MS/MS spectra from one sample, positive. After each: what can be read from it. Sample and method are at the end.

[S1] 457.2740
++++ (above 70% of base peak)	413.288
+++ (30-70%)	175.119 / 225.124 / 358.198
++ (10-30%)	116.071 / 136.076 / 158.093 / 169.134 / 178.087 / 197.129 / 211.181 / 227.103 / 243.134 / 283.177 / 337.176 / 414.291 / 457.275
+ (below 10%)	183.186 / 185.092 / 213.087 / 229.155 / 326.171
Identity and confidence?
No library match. No confident formula. By mass alone: 169.134 C9H17N2O+, 158.093 C6H12N3O2+, 136.076 C8H10NO+, 116.071 C5H10NO2+. RT = 2.7 min

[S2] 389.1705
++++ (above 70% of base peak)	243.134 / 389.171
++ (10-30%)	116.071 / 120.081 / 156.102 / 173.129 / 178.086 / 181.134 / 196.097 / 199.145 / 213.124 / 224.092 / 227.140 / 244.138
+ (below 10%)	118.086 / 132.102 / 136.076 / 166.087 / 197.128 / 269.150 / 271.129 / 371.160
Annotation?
Likely formula C20H24N2O6 ([M+H]+, ion C20H25N2O6+). Confidence 0.72. RT = 2.7 min.
Peaks:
116.071: C5H10NO2+
118.086: C5H12NO2+
132.102: C6H14NO2+
136.076: C8H10NO+
156.102: C8H14NO2+
166.087: C9H12NO2+
173.129: C8H17N2O2+
178.086: C10H12NO2+
181.134: C10H17N2O+
196.097: C10H14NO3+
197.128: C10H17N2O2+
199.145: C10H19N2O2+
213.124: C10H17N2O3+
224.092: C11H14NO4+
227.140: C11H19N2O3+
243.134: C11H19N2O4+
269.150: C13H21N2O4+
271.129: C12H19N2O5+
371.160: C20H23N2O5+ (H2O lost)
389.171: C20H25N2O6+ precursor

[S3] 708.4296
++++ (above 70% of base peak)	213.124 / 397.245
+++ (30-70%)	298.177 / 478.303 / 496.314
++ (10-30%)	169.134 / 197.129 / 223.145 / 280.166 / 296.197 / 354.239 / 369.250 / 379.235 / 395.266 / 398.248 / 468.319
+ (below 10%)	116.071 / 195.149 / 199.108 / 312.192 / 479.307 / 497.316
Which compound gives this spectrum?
[M+H]+ of C34H57N7O9; probably CC(C)C(NC(=O)C(NC(=O)C1CCCN1C(=O)C(N)C(C)O)C(C)C)C(=O)NC(C(=O)N1CCCC1C(=O)N1CCCC1C(=O)O)C(C)C or a near isomer. Confidence 0.80. RT = 2.7 min.
Candidates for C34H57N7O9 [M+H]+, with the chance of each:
CC(C)C(NC(=O)C(NC(=O)C1CCCN1C(=O)C(N)C(C)O)C(C)C)C(=O)NC(C(=O)N1CCCC1C(=O)N1CCCC1C(=O)O)C(C)C: 80%
not listed: 20%
Peaks:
116.071: C5H10NO2+
169.134: C9H17N2O+
195.149: C11H19N2O+
197.129: C10H17N2O2+
199.108: C9H15N2O3+
213.124: C10H17N2O3+
223.145: C12H19N2O2+
280.166: C14H22N3O3+
296.197: C15H26N3O3+
369.250: C18H33N4O4+
379.235: C19H31N4O4+
395.266: C20H35N4O4+
397.245: C19H33N4O5+
496.314: C24H42N5O6+

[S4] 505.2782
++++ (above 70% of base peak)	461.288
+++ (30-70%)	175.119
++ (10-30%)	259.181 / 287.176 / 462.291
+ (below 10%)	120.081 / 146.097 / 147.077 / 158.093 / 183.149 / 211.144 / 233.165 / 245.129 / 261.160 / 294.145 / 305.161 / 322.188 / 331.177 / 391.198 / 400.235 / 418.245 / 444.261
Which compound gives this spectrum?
Best ion formula, uncertain: C24H37N6O6+. Confidence 0.76. RT = 2.7 min.
Peaks:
146.097: C10H12N+
158.093: C6H12N3O2+
175.119: C6H15N4O2+
183.149: C10H19N2O+
211.144: C11H19N2O2+
233.165: C14H21N2O+
259.181: C16H23N2O+
287.176: C17H23N2O2+
322.188: C15H24N5O3+
331.177: C17H23N4O3+
391.198: C19H27N4O5+
400.235: C21H30N5O3+
444.261: C23H34N5O4+ (CH3NO2 lost)
461.288: C23H37N6O4+ (CO2 lost)

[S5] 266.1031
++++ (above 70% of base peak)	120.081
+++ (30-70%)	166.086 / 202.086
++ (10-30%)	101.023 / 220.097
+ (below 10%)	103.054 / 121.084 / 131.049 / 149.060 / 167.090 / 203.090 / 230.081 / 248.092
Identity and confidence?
Likely N-succinyl-phenylalanine, O=C(O)CCC(=O)NC(Cc1ccccc1)C(=O)O (C13H15NO5, [M+H]+). Confidence 0.74. RT = 2.7 min.
Candidates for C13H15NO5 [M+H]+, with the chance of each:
N-succinyl-phenylalanine, O=C(O)CCC(=O)NC(Cc1ccccc1)C(=O)O: 74%
not listed: 26%
Peaks:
101.023: C4H5O3+ from *C(=O)CCC(=O)O
166.086: C9H12NO2+ from *NC(Cc1ccccc1)C(=O)O
202.086: C12H12NO2+ (CH2O2 + H2O lost)
220.097: C12H14NO3+ (CH2O2 lost)
230.081: C13H12NO3+ (2 H2O lost)
248.092: C13H14NO4+ (H2O lost)

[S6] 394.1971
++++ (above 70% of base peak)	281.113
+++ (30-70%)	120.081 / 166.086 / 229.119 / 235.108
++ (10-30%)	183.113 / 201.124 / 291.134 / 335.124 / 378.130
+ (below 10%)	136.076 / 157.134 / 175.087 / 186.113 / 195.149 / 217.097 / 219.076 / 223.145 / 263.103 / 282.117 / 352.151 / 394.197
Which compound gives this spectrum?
[M+H]+ of C19H27N3O6; a weak lead is Leu-Asp-Phe, CC(C)CC(N)C(=O)NC(CC(=O)O)C(=O)NC(Cc1ccccc1)C(=O)O or something close to it. Confidence 0.50. RT = 2.7 min.
Peaks:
136.076: C8H10NO+
166.086: C9H12NO2+
175.087: C10H11N2O+
183.113: C9H15N2O2+
186.113: C9H16NO3+
201.124: C9H17N2O3+
219.076: C11H11N2O3+
223.145: C12H19N2O2+
229.119: C10H17N2O4+
235.108: C12H15N2O3+
263.103: C13H15N2O4+
281.113: C13H17N2O5+
291.134: C15H19N2O4+
335.124: C16H19N2O6+ (C3H9N lost)
352.151: C16H22N3O6+ (C3H6 lost)
394.197: C19H28N3O6+ precursor

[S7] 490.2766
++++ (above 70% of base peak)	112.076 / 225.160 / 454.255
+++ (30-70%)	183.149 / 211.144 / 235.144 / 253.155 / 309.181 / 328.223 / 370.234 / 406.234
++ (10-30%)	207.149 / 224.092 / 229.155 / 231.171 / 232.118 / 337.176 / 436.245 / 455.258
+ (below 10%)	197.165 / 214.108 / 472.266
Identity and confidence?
Best ion formula, uncertain: C22H40N3O9+. Confidence 0.78. RT = 2.8 min.
Peaks:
112.076: C6H10NO+
183.149: C10H19N2O+
197.165: C11H21N2O+
207.149: C12H19N2O+
211.144: C11H19N2O2+
214.108: C10H16NO4+
224.092: C11H14NO4+
225.160: C12H21N2O2+
229.155: C11H21N2O3+
231.171: C11H23N2O3+
232.118: C10H18NO5+
235.144: C13H19N2O2+
253.155: C13H21N2O3+
309.181: C16H25N2O4+
328.223: C16H30N3O4+
370.234: C18H32N3O5+
406.234: C21H32N3O5+ (CH8O4 lost)
436.245: C22H34N3O6+ (3 H2O lost)
454.255: C22H36N3O7+ (2 H2O lost)
472.266: C22H38N3O8+ (H2O lost)

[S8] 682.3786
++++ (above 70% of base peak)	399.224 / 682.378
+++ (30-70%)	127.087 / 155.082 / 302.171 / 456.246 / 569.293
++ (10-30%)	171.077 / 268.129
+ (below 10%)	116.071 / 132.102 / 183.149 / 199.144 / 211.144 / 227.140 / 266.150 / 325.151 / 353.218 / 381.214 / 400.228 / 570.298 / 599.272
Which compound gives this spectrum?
Best ion formula, uncertain: C31H52N7O10+. This ion alone may not settle the call. Confidence 0.72. RT = 2.8 min.
Peaks:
116.071: C5H10NO2+
127.087: C6H11N2O+
132.102: C6H14NO2+
155.082: C7H11N2O2+
171.077: C7H11N2O3+
183.149: C10H19N2O+
199.144: C10H19N2O2+
211.144: C11H19N2O2+
227.140: C11H19N2O3+
266.150: C13H20N3O3+
268.129: C12H18N3O4+
302.171: C13H24N3O5+
325.151: C14H21N4O5+
381.214: C18H29N4O5+
456.246: C20H34N5O7+
569.293: C25H41N6O9+
682.378: C31H52N7O10+ precursor

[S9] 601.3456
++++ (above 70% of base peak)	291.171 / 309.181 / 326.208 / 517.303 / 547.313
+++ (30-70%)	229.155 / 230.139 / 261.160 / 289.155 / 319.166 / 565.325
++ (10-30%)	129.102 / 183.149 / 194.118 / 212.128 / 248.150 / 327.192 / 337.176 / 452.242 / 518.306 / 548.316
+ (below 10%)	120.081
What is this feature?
Likely formula C28H48N4O10 ([M+H]+, ion C28H49N4O10+). Confidence 0.72. RT = 2.8 min.
Peaks:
129.102: C6H13N2O+
183.149: C10H19N2O+
194.118: C11H16NO2+
212.128: C11H18NO3+
229.155: C11H21N2O3+
230.139: C11H20NO4+
248.150: C11H22NO5+
261.160: C15H21N2O2+
289.155: C16H21N2O3+
291.171: C16H23N2O3+
309.181: C16H25N2O4+
319.166: C17H23N2O4+
326.208: C16H28N3O4+
327.192: C16H27N2O5+
337.176: C17H25N2O5+
547.313: C28H43N4O7+ (3 H2O lost)
565.325: C28H45N4O8+ (2 H2O lost)

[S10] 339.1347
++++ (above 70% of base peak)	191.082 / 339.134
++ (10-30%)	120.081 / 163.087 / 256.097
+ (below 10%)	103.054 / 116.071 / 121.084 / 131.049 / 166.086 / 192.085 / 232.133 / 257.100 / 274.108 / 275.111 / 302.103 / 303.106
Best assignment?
Likely formula C19H18N2O4 ([M+H]+, ion C19H19N2O4+). This scan alone may not settle the call. Confidence 0.76. RT = 2.8 min.
Peaks:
103.054: C8H7+
131.049: C9H7O+
163.087: C9H11N2O+
166.086: C9H12NO2+
191.082: C10H11N2O2+
256.097: C15H14NO3+ (C4H5NO lost)
274.108: C15H16NO4+ (C4H3N lost)
339.134: C19H19N2O4+ precursor

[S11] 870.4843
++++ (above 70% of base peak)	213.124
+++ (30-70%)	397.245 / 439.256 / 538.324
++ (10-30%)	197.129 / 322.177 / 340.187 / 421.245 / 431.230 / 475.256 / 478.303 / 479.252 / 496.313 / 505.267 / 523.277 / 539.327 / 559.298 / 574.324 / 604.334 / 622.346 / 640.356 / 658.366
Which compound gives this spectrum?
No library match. No confident formula. RT = 2.8 min

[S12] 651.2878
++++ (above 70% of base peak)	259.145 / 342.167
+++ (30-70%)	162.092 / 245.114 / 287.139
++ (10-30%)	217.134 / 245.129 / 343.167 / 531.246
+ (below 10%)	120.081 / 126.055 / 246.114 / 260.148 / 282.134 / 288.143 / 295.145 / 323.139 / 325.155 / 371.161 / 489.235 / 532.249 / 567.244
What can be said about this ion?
Best ion formula, uncertain: C30H43N4O12+. Confidence 0.64. RT = 2.8 min.
Peaks:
126.055: C6H8NO2+
162.092: C10H12NO+
217.134: C13H17N2O+
245.114: C10H17N2O5+
245.129: C14H17N2O2+
259.145: C15H19N2O2+
287.139: C16H19N2O3+
295.145: C18H19N2O2+
325.155: C19H21N2O3+
342.167: C15H24N3O6+
343.167: C19H23N2O4+
371.161: C20H23N2O5+
489.235: C24H33N4O7+

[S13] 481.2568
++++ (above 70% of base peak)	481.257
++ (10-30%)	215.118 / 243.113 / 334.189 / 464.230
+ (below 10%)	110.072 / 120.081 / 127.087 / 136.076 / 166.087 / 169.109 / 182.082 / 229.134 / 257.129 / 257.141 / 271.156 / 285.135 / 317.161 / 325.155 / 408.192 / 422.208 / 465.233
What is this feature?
Best ion formula, uncertain: C25H33N6O4+. Confidence 0.76. RT = 2.8 min.
Peaks:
110.072: C5H8N3+
127.087: C6H11N2O+
136.076: C8H10NO+
166.087: C9H12NO2+
169.109: C7H13N4O+
182.082: C9H12NO3+
215.118: C13H15N2O+
229.134: C14H17N2O+
243.113: C14H15N2O2+
257.129: C15H17N2O2+
257.141: C14H17N4O+
271.156: C15H19N4O+
285.135: C15H17N4O2+
317.161: C16H21N4O3+
325.155: C19H21N2O3+
334.189: C16H24N5O3+
408.192: C23H26N3O4+ (C2H7N3 lost)
422.208: C24H28N3O4+ (CH5N3 lost)
464.230: C25H30N5O4+ (NH3 lost)
481.257: C25H33N6O4+ precursor

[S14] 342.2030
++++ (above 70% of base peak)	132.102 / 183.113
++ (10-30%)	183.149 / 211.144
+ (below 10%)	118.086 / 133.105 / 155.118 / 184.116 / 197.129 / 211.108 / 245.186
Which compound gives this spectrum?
Likely formula C16H27N3O5 ([M+H]+, ion C16H28N3O5+). Confidence 0.80. RT = 2.8 min.
Peaks:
118.086: C5H12NO2+
132.102: C6H14NO2+
183.113: C9H15N2O2+
183.149: C10H19N2O+
197.129: C10H17N2O2+
211.108: C10H15N2O3+
211.144: C11H19N2O2+

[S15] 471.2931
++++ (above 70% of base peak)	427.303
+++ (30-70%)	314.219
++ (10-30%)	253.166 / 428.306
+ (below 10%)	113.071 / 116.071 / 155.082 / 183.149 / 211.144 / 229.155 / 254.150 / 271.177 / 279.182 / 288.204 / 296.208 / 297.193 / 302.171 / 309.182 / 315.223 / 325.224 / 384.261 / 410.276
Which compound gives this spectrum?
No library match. Tentative formulas, best first: C21H39N6O6+ (score 0.24, explains 90%). Mass differences fit CO2 to 427.303. By mass alone: 155.082 C7H11N2O2+. RT = 2.8 min

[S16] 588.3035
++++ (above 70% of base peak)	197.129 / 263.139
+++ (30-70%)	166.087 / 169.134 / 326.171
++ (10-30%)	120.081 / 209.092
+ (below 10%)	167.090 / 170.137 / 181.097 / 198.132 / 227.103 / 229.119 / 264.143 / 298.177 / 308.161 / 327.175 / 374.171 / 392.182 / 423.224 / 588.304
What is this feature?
[M+H]+ of C29H41N5O8; probably CC(C)C(NC(=O)C1CCCN1)C(=O)NC(CCC(=O)O)C(=O)N1CCCC1C(=O)NC(Cc1ccccc1)C(=O)O or a near isomer. Confidence 0.80. RT = 2.9 min.
Candidates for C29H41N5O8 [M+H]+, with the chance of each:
CC(C)C(NC(=O)C1CCCN1)C(=O)NC(CCC(=O)O)C(=O)N1CCCC1C(=O)NC(Cc1ccccc1)C(=O)O: 80%
not listed: 20%
Peaks:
166.087: C9H12NO2+
169.134: C9H17N2O+
181.097: C9H13N2O2+
197.129: C10H17N2O2+
209.092: C10H13N2O3+
263.139: C14H19N2O3+
298.177: C14H24N3O4+
308.161: C15H22N3O4+
326.171: C15H24N3O5+
374.171: C19H24N3O5+
392.182: C19H26N3O6+
588.304: C29H42N5O8+ precursor

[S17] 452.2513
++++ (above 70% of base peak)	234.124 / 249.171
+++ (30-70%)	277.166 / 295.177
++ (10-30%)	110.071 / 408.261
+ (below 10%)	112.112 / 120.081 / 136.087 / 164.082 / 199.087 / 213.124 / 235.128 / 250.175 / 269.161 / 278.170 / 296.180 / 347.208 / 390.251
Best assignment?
Best ion formula, uncertain: C21H34N5O6+. Confidence 0.60. RT = 2.9 min.
Peaks:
110.071: C5H8N3+
136.087: C7H10N3+
164.082: C8H10N3O+
234.124: C12H16N3O2+
249.171: C13H21N4O+
269.161: C12H21N4O3+
277.166: C14H21N4O2+
295.177: C14H23N4O3+
347.208: C18H27N4O3+
408.261: C20H34N5O4+ (CO2 lost)

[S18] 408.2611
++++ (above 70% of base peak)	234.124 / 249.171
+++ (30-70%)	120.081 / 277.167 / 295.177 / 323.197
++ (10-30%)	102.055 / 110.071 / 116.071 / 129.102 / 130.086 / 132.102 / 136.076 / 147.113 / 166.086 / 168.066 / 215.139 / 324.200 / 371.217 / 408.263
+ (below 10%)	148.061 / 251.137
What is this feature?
Likely formula C20H33N5O4 ([M+H]+, ion C20H34N5O4+). Confidence 0.81. RT = 2.9 min.
Peaks:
102.055: C4H8NO2+
110.071: C5H8N3+
116.071: C5H10NO2+
129.102: C6H13N2O+
130.086: C6H12NO2+
132.102: C6H14NO2+
136.076: C8H10NO+
147.113: C6H15N2O2+
148.061: C5H10NO4+
166.086: C9H12NO2+
168.066: C8H10NO3+
215.139: C10H19N2O3+
234.124: C12H16N3O2+
249.171: C13H21N4O+
277.167: C14H21N4O2+
295.177: C14H23N4O3+
323.197: C17H27N2O4+ (C3H7N3 lost)
408.263: C20H34N5O4+ precursor

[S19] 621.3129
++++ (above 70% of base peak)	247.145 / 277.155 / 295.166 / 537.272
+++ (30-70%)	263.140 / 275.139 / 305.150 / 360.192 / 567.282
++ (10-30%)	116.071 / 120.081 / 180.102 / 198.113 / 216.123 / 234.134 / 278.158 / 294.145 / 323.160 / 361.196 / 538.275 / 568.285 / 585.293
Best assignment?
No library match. Tentative formulas, best first: C30H45N4O10+ (score 0.13, explains 100%). Mass differences fit 2 H2O to 585.293, 3 H2O to 567.282. By mass alone: 116.071 C5H10NO2+. RT = 2.9 min

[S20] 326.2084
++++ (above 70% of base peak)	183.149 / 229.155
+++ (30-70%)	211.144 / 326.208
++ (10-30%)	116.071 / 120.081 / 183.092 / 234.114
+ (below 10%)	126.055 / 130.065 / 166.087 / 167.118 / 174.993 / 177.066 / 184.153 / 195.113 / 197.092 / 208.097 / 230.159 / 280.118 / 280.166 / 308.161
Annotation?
[M+H]+ of C16H27N3O4; a weak lead is Pro-Pro-Ile, CCC(C)C(NC(=O)C1CCCN1C(=O)C1CCCN1)C(=O)O or something close to it. Confidence 0.50. RT = 2.9 min.
Candidates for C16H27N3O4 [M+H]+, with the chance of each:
Pro-Ile-Pro, CCC(C)C(NC(=O)C1CCCN1)C(=O)N1CCCC1C(=O)O: 20%
Pro-Pro-Ile, CCC(C)C(NC(=O)C1CCCN1C(=O)C1CCCN1)C(=O)O: 11%
Pro-Leu-Pro, CC(C)CC(NC(=O)C1CCCN1)C(=O)N1CCCC1C(=O)O: 8%
Pro-Pro-Leu, CC(C)CC(NC(=O)C1CCCN1C(=O)C1CCCN1)C(=O)O: 5%
not listed: 56%
Peaks:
116.071: C5H10NO2+
126.055: C6H8NO2+
130.065: C9H8N+
166.087: C9H12NO2+
167.118: C9H15N2O+
177.066: C9H9N2O2+
183.149: C10H19N2O+
195.113: C10H15N2O2+
197.092: C9H13N2O3+
208.097: C11H14NO3+
211.144: C11H19N2O2+
229.155: C11H21N2O3+ (C5H7NO lost)
234.114: C13H16NO3+ (C3H12N2O lost)
280.166: C14H22N3O3+ (C2H6O lost)
326.208: C16H28N3O4+ precursor

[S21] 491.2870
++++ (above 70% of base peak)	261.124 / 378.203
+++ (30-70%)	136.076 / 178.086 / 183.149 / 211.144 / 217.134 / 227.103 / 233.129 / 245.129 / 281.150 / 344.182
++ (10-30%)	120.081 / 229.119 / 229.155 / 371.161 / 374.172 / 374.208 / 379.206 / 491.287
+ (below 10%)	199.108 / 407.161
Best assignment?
Likely formula C25H38N4O6 ([M+H]+, ion C25H39N4O6+). Confidence 0.81. RT = 2.9 min.
Peaks:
136.076: C8H10NO+
178.086: C10H12NO2+
183.149: C10H19N2O+
199.108: C9H15N2O3+
211.144: C11H19N2O2+
217.134: C13H17N2O+
227.103: C10H15N2O4+
229.119: C10H17N2O4+
229.155: C11H21N2O3+
233.129: C13H17N2O2+
245.129: C14H17N2O2+
261.124: C14H17N2O3+
281.150: C14H21N2O4+
344.182: C15H26N3O6+
374.172: C19H24N3O5+
374.208: C20H28N3O4+
378.203: C19H28N3O5+
491.287: C25H39N4O6+ precursor

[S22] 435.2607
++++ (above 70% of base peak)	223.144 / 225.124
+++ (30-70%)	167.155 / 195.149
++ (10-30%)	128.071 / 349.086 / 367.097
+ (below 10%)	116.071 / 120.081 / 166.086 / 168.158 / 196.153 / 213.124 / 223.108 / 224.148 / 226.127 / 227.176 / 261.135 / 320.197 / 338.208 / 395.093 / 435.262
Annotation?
Likely formula C22H34N4O5 ([M+H]+, ion C22H35N4O5+). Confidence 0.81. RT = 3.0 min.
Peaks:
128.071: C6H10NO2+
167.155: C10H19N2+
195.149: C11H19N2O+
213.124: C10H17N2O3+
223.144: C12H19N2O2+
225.124: C11H17N2O3+
261.135: C13H17N4O2+
435.262: C22H35N4O5+ precursor

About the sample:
Species: Rhodococcus sp. OK302
Mass spectrometer: Q Exactive
Sample metadata: extract: methanol-water (1:1); method: C18 reverse phase, positive mode, Q Exactive; material: culture supernatant; medium: R2A; strain: Rhodococcus sp. OK302
Study: Populus trees 153 microbial isolates
Accession: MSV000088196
